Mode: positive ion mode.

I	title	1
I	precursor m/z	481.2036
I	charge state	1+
- 130.0667 ... 31
- 140.0682 ... 304
- 186.2134 ... 31
- 188.0722 ... 62
- 211.0609 ... 34
- 259.1198 ... 39
- 277.1296 ... 459 C12H21O7+
- 278.1354 ... 120
- 302.1250 ... 295 C13H20NO7+
- 303.1303 ... 40
- 319.1508 ... 1000 C13H23N2O7+
- 320.1541 ... 217
- 424.8665 ... 34
- 481.2057 ... 239 C19H33N2O12+ precursor
END
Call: Best ion formula, uncertain: C19H33N2O12+. Another ion of the same compound would help confirm this. Eluted at 1.0 min.

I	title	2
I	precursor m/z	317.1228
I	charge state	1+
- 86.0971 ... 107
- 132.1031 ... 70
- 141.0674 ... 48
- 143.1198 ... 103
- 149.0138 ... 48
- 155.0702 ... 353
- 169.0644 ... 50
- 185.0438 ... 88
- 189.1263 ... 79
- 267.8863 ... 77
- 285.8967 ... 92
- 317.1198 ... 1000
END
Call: Precursor loses C6H10O5 to 155.0702. By mass alone: 86.0971 C5H12N+. Commonly read as 86.0971 (leucine or isoleucine immonium), though other structures fit. Formula: undetermined. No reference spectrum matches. Eluted at 1.0 min.

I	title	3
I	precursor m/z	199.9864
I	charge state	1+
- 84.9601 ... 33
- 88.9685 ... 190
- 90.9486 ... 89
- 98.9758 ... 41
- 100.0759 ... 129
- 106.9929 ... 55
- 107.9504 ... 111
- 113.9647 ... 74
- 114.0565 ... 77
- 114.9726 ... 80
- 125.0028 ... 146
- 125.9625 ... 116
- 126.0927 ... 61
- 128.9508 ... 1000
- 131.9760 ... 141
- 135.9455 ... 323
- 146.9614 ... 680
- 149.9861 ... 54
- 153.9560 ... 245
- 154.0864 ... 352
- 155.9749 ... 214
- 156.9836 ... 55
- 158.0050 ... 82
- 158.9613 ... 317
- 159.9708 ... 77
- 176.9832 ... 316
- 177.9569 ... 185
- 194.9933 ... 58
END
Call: Likely inorganic or metal-containing ion. Eluted at 1.0 min.

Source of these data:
Sample origin: Zea mays with Bacillus subtilis
Acquired on: Q-Exactive
Study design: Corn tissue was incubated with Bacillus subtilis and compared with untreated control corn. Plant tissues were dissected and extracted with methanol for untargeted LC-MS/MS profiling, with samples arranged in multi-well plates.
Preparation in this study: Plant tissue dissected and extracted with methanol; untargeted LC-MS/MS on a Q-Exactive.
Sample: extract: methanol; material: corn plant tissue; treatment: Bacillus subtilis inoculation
Title: Corn-Bacillus Interaction V
